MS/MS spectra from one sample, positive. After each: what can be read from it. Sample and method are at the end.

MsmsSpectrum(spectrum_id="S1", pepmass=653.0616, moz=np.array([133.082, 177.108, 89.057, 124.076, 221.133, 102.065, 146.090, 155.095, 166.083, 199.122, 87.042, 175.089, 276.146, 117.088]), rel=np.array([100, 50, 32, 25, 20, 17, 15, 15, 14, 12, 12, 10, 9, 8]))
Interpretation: Low-mass fragments fit 89.057 C4H9O2+, 87.042 C4H7O2+. tR 4.5 min.

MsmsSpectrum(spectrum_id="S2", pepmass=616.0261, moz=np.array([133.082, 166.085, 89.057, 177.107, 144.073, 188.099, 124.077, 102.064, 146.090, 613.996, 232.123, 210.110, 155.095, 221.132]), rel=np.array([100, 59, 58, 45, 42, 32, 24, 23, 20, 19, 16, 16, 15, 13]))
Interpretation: Low-mass fragments fit 89.057 C4H9O2+. tR 4.5 min.

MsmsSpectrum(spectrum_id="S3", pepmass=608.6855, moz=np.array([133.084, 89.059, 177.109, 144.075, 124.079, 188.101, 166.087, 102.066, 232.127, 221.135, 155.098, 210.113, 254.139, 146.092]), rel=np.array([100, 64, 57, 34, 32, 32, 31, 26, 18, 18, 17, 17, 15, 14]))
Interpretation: Low-mass fragments fit 89.059 C4H9O2+. tR 4.5 min.

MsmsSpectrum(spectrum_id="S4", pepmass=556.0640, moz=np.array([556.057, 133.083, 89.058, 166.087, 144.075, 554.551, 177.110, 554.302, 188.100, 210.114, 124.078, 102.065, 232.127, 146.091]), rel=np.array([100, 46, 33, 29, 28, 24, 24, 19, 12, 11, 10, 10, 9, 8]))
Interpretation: Low-mass fragments fit 89.058 C4H9O2+. tR 4.6 min.

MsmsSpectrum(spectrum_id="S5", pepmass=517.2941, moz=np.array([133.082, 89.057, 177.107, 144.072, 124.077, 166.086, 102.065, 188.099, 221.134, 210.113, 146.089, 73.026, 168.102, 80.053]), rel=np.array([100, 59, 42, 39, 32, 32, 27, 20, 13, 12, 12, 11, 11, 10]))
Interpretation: Low-mass fragments fit 89.057 C4H9O2+, 73.026 C3H5O2+. tR 4.5 min.

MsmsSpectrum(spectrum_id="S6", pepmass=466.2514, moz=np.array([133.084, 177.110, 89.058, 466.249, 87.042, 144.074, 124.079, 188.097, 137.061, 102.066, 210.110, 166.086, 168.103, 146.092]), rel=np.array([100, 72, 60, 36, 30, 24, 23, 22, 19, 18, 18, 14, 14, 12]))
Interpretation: Low-mass fragments fit 89.058 C4H9O2+, 87.042 C4H7O2+. tR 4.5 min.

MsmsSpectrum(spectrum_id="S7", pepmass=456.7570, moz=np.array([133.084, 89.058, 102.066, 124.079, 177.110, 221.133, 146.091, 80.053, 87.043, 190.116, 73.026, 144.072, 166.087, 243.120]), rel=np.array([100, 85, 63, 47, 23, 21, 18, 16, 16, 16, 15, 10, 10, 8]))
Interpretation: Low-mass fragments fit 89.058 C4H9O2+, 87.043 C4H7O2+, 73.026 C3H5O2+. tR 4.5 min.

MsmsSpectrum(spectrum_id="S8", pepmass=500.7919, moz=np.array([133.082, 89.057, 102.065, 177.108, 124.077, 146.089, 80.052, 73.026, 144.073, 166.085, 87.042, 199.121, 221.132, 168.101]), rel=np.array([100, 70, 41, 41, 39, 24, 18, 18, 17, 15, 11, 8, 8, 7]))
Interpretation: Low-mass fragments fit 89.057 C4H9O2+, 87.042 C4H7O2+, 73.026 C3H5O2+. tR 4.5 min.

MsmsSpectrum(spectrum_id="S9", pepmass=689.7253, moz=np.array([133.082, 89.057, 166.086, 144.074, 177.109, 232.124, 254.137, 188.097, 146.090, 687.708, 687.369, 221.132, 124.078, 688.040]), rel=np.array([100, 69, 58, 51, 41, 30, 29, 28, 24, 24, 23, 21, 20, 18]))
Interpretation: Low-mass fragments fit 89.057 C4H9O2+. tR 4.5 min.

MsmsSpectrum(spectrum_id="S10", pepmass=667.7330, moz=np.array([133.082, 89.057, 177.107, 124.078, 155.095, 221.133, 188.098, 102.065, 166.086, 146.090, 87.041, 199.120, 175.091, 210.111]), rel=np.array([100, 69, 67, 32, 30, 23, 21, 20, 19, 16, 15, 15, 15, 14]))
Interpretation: Low-mass fragments fit 89.057 C4H9O2+, 87.041 C4H7O2+. tR 4.5 min.

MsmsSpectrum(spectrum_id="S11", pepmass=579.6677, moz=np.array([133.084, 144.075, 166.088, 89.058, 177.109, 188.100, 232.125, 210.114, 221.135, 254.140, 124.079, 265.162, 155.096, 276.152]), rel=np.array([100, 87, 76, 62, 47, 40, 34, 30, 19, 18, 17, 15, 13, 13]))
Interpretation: Low-mass fragments fit 89.058 C4H9O2+. tR 4.4 min.

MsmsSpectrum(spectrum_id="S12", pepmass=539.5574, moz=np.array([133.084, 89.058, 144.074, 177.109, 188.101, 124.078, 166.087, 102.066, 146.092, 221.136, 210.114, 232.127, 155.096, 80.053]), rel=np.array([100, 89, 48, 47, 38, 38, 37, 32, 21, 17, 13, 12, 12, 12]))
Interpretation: Low-mass fragments fit 89.058 C4H9O2+. tR 4.6 min.

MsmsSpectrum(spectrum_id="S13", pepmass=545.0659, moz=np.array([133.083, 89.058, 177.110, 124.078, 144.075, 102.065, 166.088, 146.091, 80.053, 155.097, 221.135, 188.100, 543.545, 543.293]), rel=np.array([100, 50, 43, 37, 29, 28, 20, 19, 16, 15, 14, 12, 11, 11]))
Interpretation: Low-mass fragments fit 89.058 C4H9O2+. tR 4.6 min.

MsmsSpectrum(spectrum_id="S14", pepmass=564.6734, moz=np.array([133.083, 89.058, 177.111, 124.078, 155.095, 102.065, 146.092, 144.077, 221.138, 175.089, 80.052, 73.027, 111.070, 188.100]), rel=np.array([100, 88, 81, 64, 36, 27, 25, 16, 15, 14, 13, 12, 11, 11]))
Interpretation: Low-mass fragments fit 89.058 C4H9O2+, 73.027 C3H5O2+. tR 4.4 min.

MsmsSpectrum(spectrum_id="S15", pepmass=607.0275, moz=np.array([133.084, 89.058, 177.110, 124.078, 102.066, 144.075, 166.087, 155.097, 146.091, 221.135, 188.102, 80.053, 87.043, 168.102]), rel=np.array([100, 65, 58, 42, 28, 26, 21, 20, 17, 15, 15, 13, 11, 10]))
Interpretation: Low-mass fragments fit 89.058 C4H9O2+, 87.043 C4H7O2+. tR 4.5 min.

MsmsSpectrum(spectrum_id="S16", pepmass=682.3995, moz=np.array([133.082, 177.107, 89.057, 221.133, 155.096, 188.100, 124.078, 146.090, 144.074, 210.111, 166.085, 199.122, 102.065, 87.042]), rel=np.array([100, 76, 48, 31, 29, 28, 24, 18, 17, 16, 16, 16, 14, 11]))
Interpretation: Low-mass fragments fit 89.057 C4H9O2+, 87.042 C4H7O2+. tR 4.5 min.

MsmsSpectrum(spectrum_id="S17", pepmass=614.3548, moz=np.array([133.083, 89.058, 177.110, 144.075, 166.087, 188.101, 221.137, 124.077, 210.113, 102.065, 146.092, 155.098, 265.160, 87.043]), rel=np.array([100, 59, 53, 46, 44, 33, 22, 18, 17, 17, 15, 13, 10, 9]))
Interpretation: Low-mass fragments fit 89.058 C4H9O2+, 87.043 C4H7O2+. tR 4.5 min.

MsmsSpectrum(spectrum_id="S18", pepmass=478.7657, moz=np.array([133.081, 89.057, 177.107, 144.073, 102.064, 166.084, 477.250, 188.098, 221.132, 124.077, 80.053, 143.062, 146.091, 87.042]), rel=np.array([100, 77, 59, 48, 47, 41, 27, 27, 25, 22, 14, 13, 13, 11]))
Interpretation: Low-mass fragments fit 89.057 C4H9O2+, 87.042 C4H7O2+. tR 4.5 min.

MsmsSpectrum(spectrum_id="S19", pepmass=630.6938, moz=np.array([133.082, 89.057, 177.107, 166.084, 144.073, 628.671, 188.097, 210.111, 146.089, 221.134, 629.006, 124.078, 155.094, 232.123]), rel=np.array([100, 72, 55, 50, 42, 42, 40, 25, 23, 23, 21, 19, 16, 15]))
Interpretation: No annotation. tR 4.5 min.

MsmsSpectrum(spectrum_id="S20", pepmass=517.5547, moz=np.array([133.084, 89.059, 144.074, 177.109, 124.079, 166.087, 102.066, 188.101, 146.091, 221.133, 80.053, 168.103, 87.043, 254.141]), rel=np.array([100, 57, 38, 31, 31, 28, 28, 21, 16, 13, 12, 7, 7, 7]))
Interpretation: Low-mass fragments fit 89.059 C4H9O2+, 87.043 C4H7O2+. tR 4.6 min.

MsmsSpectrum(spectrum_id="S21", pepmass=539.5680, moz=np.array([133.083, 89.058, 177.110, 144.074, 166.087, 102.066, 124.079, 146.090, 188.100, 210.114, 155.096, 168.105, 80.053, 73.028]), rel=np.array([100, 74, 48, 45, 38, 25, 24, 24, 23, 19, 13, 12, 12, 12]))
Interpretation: Low-mass fragments fit 89.058 C4H9O2+, 73.028 C3H5O2+. tR 4.6 min.

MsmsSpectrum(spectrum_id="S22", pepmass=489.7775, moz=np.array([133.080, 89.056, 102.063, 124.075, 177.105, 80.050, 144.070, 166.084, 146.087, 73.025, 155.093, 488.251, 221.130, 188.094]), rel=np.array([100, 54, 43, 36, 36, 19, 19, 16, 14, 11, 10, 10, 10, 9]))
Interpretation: Low-mass fragments fit 80.050 C5H6N+. tR 4.5 min.

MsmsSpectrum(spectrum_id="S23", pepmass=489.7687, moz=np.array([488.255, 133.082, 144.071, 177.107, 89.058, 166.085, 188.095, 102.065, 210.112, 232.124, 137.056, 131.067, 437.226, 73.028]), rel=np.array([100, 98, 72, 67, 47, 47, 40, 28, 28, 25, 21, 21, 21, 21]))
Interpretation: Low-mass fragments fit 89.058 C4H9O2+, 73.028 C3H5O2+. tR 4.5 min.

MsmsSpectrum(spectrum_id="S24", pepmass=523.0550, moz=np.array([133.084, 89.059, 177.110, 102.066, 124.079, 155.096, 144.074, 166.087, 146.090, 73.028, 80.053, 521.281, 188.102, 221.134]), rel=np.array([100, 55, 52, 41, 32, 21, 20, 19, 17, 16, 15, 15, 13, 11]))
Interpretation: Low-mass fragments fit 89.059 C4H9O2+, 73.028 C3H5O2+. tR 4.6 min.

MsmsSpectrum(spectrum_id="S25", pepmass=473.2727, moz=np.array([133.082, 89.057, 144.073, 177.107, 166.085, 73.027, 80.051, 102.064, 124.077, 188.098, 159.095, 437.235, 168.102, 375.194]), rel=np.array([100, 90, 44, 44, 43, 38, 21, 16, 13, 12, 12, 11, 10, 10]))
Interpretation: Low-mass fragments fit 89.057 C4H9O2+, 73.027 C3H5O2+. tR 4.5 min.

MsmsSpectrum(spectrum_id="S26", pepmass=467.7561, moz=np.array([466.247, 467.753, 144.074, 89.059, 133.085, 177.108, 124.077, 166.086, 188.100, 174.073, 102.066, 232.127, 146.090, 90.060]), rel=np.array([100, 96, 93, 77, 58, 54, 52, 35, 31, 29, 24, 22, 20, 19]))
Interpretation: Low-mass fragments fit 89.059 C4H9O2+. tR 4.5 min.

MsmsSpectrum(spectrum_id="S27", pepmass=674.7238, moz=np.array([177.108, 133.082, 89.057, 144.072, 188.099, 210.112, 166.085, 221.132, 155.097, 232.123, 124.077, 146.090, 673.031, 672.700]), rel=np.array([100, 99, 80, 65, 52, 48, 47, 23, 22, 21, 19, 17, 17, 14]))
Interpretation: Low-mass fragments fit 89.057 C4H9O2+. tR 4.5 min.

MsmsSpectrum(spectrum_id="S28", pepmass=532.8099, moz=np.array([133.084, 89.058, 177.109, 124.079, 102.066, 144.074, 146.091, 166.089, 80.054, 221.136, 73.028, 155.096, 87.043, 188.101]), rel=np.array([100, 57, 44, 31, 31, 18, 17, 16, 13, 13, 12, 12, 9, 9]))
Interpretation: Low-mass fragments fit 89.058 C4H9O2+, 87.043 C4H7O2+, 73.028 C3H5O2+. tR 4.6 min.

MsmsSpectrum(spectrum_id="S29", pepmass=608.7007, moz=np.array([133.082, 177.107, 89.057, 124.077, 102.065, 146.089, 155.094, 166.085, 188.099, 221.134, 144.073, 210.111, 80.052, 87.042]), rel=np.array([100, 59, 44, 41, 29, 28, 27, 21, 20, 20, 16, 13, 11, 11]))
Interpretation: Low-mass fragments fit 87.042 C4H7O2+. tR 4.5 min.

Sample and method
Organism: Homo sapiens
MS platform: maXis
Material: feces
Clinical group: ulcerative colitis
Data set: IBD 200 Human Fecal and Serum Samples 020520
